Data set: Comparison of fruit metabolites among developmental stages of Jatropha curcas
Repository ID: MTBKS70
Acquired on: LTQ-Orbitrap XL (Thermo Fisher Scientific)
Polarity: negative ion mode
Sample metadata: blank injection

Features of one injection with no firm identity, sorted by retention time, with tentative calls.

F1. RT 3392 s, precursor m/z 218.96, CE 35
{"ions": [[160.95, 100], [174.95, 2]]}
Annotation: Composition C8H5Cl2O3-; not identified further. This scan alone may not settle the call.

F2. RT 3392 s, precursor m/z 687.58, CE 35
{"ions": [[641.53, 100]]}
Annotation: Likely inorganic or metal-containing ion. This scan alone may not settle the call.

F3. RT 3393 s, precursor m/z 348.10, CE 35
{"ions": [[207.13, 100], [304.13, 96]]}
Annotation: Best ion formula, uncertain: C16H18N3O4S-. This scan alone may not settle the call.
